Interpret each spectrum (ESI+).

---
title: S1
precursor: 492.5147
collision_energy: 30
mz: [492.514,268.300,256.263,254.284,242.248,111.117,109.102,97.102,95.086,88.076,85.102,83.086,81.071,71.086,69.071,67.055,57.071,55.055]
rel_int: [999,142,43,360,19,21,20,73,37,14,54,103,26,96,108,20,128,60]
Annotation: By mass alone: 111.117 C8H15+, 109.102 C8H13+, 97.102 C7H13+, 95.086 C7H11+, 85.102 C6H13+, 83.086 C6H11+, 81.071 C6H9+, 71.086 C5H11+, 69.071 C5H9+, 67.055 C5H7+. No confident formula. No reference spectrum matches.

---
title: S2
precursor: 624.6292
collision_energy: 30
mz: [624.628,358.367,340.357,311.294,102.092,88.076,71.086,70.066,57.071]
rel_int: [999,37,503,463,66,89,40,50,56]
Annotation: Composition C40H82NO3+; not identified further.

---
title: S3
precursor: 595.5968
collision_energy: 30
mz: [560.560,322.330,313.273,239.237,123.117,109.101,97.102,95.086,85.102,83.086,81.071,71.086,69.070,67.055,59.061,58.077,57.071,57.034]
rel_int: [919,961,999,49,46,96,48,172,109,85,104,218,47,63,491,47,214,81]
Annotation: By mass alone: 109.101 C8H13+, 95.086 C7H11+, 85.102 C6H13+, 83.086 C6H11+, 81.071 C6H9+, 71.086 C5H11+, 67.055 C5H7+, 59.061 C2H7N2+, 57.071 C4H9+, 57.034 C3H5O+. No confident formula. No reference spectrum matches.

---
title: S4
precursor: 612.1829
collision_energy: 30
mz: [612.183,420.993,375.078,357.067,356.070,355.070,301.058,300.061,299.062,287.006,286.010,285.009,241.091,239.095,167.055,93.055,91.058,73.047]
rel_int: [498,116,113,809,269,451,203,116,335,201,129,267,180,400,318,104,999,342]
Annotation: By mass alone: 93.055 C3H9O3+. No confident formula. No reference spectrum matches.

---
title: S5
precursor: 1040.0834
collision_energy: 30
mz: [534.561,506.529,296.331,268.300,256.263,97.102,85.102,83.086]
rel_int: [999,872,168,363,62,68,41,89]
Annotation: By mass alone: 97.102 C7H13+, 83.086 C6H11+. No confident formula. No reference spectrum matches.

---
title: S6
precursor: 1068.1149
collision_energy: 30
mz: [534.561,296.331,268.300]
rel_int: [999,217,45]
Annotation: Composition C72H143N2O2+; not identified further. Another ion of the same compound would help confirm this. Much of the strong signal is not assigned to this ion.

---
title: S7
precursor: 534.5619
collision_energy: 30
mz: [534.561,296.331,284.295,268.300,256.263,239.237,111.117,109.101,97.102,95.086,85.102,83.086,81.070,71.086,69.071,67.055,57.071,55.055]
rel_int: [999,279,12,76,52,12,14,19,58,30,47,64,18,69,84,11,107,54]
annotation: ["C36H72NO+ (precursor)",null,"C18H38NO+","C18H38N+",null,"C16H31O+","C8H15+","C8H13+","C7H13+","C7H11+","C6H13+","C6H11+","C6H9+","C5H11+","C5H9+","C5H7+","C4H9+","C4H7+"]
Annotation: Likely formula C36H71NO ([M+H]+, ion C36H72NO+). Confidence 0.81.
Chance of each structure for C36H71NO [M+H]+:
- N-[(Z)-octadec-9-enyl]octadecanamide, CCCCCCCCC=CCCCCCCCCNC(=O)CCCCCCCCCCCCCCCCC 0.20
- CCCCCCCCC=CCCCCCCCCCCNC(=O)CCCCCCCCCCCCCCC (in silico) 0.10
- not listed 0.70

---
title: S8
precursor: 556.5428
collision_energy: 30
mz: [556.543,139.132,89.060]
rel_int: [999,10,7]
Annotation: Composition C36H71NNaO+; not identified further. Another ion of the same compound would help confirm this.
